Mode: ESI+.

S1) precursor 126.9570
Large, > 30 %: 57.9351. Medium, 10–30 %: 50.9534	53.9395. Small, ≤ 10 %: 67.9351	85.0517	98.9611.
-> Reads as inorganic or metal-containing ion. (p = 0.80).

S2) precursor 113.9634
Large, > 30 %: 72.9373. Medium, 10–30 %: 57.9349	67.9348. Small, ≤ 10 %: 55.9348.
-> Reads as inorganic or metal-containing ion. (p = 0.80).

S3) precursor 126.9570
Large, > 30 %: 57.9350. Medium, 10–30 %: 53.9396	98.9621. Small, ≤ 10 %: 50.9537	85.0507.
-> Reads as inorganic or metal-containing ion. (p = 0.80).

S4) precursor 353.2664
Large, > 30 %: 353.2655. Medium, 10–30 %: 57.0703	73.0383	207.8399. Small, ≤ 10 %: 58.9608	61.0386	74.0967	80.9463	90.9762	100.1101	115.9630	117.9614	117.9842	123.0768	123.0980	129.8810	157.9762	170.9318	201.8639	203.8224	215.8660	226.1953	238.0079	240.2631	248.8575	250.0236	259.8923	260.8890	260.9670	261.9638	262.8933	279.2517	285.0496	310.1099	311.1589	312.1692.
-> Fragments with one fitting formula: 74.0967 C4H12N+, 57.0703 C4H9+.

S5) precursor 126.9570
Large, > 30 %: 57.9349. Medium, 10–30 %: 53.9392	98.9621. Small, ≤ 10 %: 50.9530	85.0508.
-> Reads as inorganic or metal-containing ion. (p = 0.80).

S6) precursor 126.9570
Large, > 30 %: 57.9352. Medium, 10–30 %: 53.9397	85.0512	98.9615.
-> Reads as inorganic or metal-containing ion. (p = 0.80).

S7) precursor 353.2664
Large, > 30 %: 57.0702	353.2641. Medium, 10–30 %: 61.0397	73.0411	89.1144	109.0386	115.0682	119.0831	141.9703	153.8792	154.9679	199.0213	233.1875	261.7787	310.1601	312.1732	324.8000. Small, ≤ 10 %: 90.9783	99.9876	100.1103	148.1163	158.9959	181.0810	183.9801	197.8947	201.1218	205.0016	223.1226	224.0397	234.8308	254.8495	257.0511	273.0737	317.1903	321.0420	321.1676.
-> Fragments with one fitting formula: 57.0702 C4H9+.

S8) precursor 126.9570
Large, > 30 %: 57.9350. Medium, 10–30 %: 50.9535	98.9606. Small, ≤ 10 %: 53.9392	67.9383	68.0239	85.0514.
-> Reads as inorganic or metal-containing ion. (p = 0.80).

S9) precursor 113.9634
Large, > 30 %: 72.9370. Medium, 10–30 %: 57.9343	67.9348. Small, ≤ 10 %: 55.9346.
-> Reads as inorganic or metal-containing ion. (p = 0.80).

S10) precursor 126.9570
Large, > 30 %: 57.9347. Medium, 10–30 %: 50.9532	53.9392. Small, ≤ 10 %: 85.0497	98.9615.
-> Reads as inorganic or metal-containing ion. (p = 0.80).

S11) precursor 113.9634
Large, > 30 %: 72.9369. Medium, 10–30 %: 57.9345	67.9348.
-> Reads as inorganic or metal-containing ion. (p = 0.80).

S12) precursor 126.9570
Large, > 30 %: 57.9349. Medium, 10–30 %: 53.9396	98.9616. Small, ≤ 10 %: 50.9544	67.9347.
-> Reads as inorganic or metal-containing ion. (p = 0.80).

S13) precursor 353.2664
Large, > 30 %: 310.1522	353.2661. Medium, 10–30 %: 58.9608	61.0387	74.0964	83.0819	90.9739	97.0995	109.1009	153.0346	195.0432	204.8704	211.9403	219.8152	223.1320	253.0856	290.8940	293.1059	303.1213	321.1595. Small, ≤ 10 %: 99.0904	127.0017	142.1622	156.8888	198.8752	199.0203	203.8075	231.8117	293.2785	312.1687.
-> Fragments with one fitting formula: 109.1009 C8H13+, 74.0964 C4H12N+.

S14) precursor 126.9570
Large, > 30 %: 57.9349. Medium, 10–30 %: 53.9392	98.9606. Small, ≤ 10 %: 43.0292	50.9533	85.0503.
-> Reads as inorganic or metal-containing ion. (p = 0.80).

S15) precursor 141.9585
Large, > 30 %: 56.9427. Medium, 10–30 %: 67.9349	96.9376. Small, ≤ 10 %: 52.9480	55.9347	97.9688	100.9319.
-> Reads as inorganic or metal-containing ion. (p = 0.80).

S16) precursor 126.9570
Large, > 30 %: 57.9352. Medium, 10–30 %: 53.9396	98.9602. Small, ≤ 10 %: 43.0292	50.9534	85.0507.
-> Reads as inorganic or metal-containing ion. (p = 0.80).

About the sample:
Organism or sample type: Homo sapiens
Mass spectrometer: 6545 Q-TOF LC/MS
Study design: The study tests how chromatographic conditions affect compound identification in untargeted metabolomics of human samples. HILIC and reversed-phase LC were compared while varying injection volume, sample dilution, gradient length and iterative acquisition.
Run details: dose: 05 uL injection
Project: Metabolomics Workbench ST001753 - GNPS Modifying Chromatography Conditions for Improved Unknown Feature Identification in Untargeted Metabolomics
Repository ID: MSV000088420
